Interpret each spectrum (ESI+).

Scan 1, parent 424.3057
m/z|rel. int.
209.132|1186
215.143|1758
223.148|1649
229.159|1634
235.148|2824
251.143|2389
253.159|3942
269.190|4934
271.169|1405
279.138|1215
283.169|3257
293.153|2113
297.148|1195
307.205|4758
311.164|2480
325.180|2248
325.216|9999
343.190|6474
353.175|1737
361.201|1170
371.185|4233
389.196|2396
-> Likely formula C24H38O5 ([M+NH4]+, ion C24H42NO5+). Much of the strong signal is not assigned to this ion. Observed at 1845 s.

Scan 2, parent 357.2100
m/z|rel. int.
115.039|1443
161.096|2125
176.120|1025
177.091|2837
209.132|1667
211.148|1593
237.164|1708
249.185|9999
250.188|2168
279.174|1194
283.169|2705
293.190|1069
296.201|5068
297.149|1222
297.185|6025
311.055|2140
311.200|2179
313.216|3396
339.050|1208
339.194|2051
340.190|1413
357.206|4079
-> Fragments with one fitting formula: 115.039 C5H7O3+. Formula: undetermined. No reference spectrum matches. Observed at 1857 s.

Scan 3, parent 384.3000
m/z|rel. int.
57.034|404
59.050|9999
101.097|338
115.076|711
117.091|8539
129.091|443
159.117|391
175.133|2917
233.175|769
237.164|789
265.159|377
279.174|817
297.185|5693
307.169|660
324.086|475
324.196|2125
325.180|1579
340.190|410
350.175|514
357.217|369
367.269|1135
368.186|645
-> Fragments with one fitting formula: 117.091 C6H13O2+, 115.076 C6H11O2+, 59.050 C3H7O+. Formula: undetermined. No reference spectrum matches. Observed at 1878 s.

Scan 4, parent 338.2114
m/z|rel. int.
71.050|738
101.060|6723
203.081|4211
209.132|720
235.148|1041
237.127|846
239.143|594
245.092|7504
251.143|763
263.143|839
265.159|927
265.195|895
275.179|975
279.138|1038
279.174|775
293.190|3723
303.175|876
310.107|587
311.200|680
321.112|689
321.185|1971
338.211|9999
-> Composition C22H28NO2+; not identified further. Another ion of the same compound would help confirm this. Confidence 0.92. Observed at 1885 s.
Assigned peaks: 71.050 C4H7O+; 101.060 C5H9O2+; 209.132 C16H17+; 235.148 C18H19+; 237.127 C17H17O+; 239.143 C17H19O+; 251.143 C18H19O+; 263.143 C19H19O+; 265.159 C19H21O+; 265.195 C20H25+; 275.179 C21H23+; 279.138 C19H19O2+; 279.174 C20H23O+; 293.190 C21H25O+; 303.175 C22H23O+; 311.200 C21H27O2+; 321.185 C22H25O2+; 338.211 C22H28NO2+ (precursor)

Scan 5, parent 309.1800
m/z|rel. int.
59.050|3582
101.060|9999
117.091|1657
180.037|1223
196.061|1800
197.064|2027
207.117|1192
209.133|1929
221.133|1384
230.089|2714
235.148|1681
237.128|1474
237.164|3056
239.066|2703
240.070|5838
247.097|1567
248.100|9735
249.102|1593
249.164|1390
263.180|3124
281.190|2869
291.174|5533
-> Likely calcium adduct ion: CaC16H31NS+. Confidence 0.52. Observed at 1888 s.

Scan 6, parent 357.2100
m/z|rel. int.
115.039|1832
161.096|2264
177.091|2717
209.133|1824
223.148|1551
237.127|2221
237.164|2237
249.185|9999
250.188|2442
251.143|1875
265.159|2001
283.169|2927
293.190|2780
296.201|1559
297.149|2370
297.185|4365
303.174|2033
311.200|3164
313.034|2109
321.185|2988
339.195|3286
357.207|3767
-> Fragments with one fitting formula: 115.039 C5H7O3+. Formula: undetermined. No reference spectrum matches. Observed at 1908 s.

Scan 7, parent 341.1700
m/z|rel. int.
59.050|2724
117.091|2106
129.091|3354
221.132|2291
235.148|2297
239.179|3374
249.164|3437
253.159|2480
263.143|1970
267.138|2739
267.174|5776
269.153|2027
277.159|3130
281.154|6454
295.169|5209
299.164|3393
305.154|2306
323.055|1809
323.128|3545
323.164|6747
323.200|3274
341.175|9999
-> Fragments with one fitting formula: 117.091 C6H13O2+, 59.050 C3H7O+. Formula: undetermined. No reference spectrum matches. Observed at 1921 s.

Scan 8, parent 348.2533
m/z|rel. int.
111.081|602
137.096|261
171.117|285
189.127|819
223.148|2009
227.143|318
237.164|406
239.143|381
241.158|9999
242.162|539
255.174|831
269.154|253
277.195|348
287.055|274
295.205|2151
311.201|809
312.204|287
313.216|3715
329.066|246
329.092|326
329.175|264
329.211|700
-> Likely formula C21H30O3 ([M+NH4]+, ion C21H34NO3+). Much of the strong signal is not assigned to this ion. Observed at 1926 s.

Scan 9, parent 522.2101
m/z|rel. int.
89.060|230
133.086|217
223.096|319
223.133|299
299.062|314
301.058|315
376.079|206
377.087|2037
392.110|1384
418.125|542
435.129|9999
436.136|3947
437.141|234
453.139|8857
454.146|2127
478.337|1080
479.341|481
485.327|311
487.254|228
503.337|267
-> Ion formula probably C27H33NNaO8+. Confidence 0.53. Observed at 1927 s.
Assigned peaks: 377.087 C19H16NNaO6+•; 392.110 C20H19NNaO6+; 418.125 C22H21NNaO6+; 435.129 C22H22NNaO7+•; 436.136 C22H23NNaO7+; 453.139 C22H24NNaO8+•

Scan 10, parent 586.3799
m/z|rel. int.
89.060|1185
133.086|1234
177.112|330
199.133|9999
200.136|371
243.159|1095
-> Likely formula C27H52O12 ([M+NH4]+, ion C27H56NO12+). Confidence 0.80. Observed at 1932 s.
Assigned peaks: 89.060 C4H9O2+; 133.086 C6H13O3+; 199.133 C11H19O3+; 243.159 C13H23O4+

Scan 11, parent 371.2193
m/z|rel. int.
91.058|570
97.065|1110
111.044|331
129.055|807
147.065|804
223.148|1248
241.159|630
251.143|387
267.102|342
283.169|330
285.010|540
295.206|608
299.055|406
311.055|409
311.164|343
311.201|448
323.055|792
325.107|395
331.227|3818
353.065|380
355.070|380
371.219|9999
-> Ion formula probably C21H32NaO4+. Confidence 0.88. Observed at 1934 s.
Assigned peaks: 97.065 C6H9O+; 111.044 C6H7O2+; 129.055 C6H9O3+; 147.065 C6H11O4+; 241.159 C17H21O+; 251.143 C18H19O+; 283.169 C19H23O2+; 295.206 C21H27O+; 311.164 C18H24NaO3+; 311.201 C21H27O2+; 371.219 C21H32NaO4+ (precursor)

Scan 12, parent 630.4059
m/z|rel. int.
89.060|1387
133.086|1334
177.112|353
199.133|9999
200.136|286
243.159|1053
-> Ion formula probably C29H60NO13+. Confidence 0.54. Observed at 1948 s.
Assigned peaks: 89.060 C4H9O2+; 133.086 C6H13O3+; 199.133 C11H19O3+; 243.159 C13H23O4+

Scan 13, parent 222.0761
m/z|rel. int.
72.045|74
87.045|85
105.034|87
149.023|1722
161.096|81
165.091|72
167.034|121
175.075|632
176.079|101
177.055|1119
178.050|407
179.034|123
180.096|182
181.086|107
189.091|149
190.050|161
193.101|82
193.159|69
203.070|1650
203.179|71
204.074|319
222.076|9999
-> Ion formula probably C11H12NO4+. Confidence 0.65. Observed at 1967 s.
Assigned peaks: 72.045 C3H6NO+; 87.045 C4H7O2+; 105.034 C7H5O+; 149.023 C8H5O3+; 167.034 C8H7O4+; 177.055 C10H9O3+; 178.050 C9H8NO3+; 179.034 C9H7O4+; 190.050 C10H8NO3+; 222.076 C11H12NO4+ (precursor)

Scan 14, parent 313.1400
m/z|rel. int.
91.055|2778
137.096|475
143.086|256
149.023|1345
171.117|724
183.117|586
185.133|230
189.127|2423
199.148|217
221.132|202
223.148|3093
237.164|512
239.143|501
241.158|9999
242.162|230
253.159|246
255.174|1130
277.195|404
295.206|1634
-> Fragments with one fitting formula: 171.117 C13H15+, 91.055 C7H7+. Often a marker: 91.055 (benzyl or tropylium); isomers are possible. Formula: undetermined. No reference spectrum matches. Observed at 1969 s.

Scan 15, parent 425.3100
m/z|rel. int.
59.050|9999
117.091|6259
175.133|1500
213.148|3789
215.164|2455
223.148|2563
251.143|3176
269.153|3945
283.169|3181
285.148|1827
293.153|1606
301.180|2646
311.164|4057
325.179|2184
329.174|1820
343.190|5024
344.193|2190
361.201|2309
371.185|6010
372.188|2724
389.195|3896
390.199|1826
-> [M+H]+ of C21H44O8, probably PPG (7), CC(O)COC(C)COC(C)COC(C)COC(C)COC(C)COC(C)CO. Much of the strong signal is not assigned to this ion. Observed at 1978 s.

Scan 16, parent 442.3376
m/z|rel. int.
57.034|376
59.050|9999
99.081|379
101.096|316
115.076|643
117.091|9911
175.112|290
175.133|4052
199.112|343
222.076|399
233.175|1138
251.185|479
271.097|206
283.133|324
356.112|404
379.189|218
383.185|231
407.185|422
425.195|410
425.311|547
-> [M+NH4]+ of C21H44O8, probably PPG (7), CC(O)COC(C)COC(C)COC(C)COC(C)COC(C)COC(C)CO. Likely class: Organooxygen compounds. Confidence 0.85. Observed at 1980 s.
Ranked candidates for C21H44O8 [M+NH4]+: PPG (7), CC(O)COC(C)COC(C)COC(C)COC(C)COC(C)COC(C)CO: 0.85; CC(O)COCC(C)OCC(C)OCC(C)OCC(C)OCC(C)OCC(C)O: 0.03; none of these: 0.12
Assigned peaks: 59.050 C3H7O+; 115.076 C6H11O2+; 117.091 C6H13O2+; 175.133 C9H19O3+; 233.175 C12H25O4+; 251.185 C12H27O5+; 425.311 C21H45O8+

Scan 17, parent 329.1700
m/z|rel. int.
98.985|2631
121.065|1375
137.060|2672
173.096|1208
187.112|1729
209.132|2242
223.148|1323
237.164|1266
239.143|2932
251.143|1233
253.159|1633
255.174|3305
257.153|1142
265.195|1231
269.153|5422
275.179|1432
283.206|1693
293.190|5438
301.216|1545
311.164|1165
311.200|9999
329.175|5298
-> Formula: undetermined. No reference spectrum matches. Observed at 1983 s.

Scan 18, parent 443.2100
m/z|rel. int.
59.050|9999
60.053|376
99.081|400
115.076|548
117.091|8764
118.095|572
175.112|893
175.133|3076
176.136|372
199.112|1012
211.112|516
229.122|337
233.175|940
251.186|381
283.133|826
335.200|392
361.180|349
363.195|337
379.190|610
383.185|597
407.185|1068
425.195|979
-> Fragments with one fitting formula: 117.091 C6H13O2+, 115.076 C6H11O2+, 59.050 C3H7O+. Formula: undetermined. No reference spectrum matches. Observed at 1986 s.

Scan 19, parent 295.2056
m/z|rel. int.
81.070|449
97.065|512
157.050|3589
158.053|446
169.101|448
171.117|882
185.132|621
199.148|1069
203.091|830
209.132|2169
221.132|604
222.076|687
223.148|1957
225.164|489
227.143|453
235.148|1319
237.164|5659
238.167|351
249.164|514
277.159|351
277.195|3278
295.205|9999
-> Ion formula probably C21H27O+. Confidence 0.82. Observed at 1998 s.
Ranked candidates for C21H26O [M+H]+: CC1CC=C2C3=C(CCC21C)C1(C)CCC(=O)C=C1C1CC31: 0.18; CC1CC=C2C3=C(CCC21)C1(C)CCC(=O)C=C1C1(CC1)C3: 0.07; none of these: 0.75
Assigned peaks: 81.070 C6H9+; 97.065 C6H9O+; 169.101 C13H13+; 171.117 C13H15+; 185.132 C14H17+; 199.148 C15H19+; 209.132 C16H17+; 221.132 C17H17+; 223.148 C17H19+; 225.164 C17H21+; 227.143 C16H19O+; 235.148 C18H19+; 237.164 C18H21+; 249.164 C19H21+; 277.195 C21H25+; 295.205 C21H27O+ (precursor)

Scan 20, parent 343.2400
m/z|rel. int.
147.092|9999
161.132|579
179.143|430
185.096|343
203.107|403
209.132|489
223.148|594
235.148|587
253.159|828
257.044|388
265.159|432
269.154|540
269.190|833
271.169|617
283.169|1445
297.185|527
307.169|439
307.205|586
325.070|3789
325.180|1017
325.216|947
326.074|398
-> Fragments with one fitting formula: 161.132 C12H17+. Formula: undetermined. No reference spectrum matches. Observed at 1999 s.

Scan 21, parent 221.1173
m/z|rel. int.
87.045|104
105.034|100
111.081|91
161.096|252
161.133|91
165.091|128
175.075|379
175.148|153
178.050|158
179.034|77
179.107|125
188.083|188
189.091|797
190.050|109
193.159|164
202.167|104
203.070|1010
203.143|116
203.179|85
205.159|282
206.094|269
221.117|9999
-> Composition C13H17O3+; not identified further. Confidence 0.97. Observed at 2001 s.
Ranked candidates for C13H16O3 [M+H]+: Precocene II, COc1cc2c(cc1OC)OC(C)(C)C=C2: 0.10; CC1CCC2CC(=O)OC2C2=CC(=O)CC21: 0.05; (8-methoxy-5,6,7,8-tetrahydronaphthalen-2-yl) acetate, COC1CCCc2ccc(OC(C)=O)cc21: 0.04; none of these: 0.81
Assigned peaks: 87.045 C4H7O2+; 105.034 C7H5O+; 111.081 C7H11O+; 161.096 C11H13O+; 165.091 C10H13O2+; 175.075 C11H11O2+; 179.107 C11H15O2+; 188.083 C12H12O2+•; 189.091 C12H13O2+; 206.094 C12H14O3+•; 221.117 C13H17O3+ (precursor)

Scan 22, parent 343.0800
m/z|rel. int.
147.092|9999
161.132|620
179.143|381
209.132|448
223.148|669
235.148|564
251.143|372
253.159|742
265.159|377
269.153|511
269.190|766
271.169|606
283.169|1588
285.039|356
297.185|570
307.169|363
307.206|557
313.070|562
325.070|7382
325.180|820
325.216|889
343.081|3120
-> Losses from the precursor: H2O to 325.070. Fragments with one fitting formula: 147.092 C9H11N2+. Formula: undetermined. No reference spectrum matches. Observed at 2004 s.

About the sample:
Species: Aspergillus nidulans
MS platform: Q Exactive
Preparation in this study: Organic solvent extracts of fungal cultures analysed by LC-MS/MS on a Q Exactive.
Genotype: wild type
Extract: organic solvent extract
Strain: FGSC A4
Data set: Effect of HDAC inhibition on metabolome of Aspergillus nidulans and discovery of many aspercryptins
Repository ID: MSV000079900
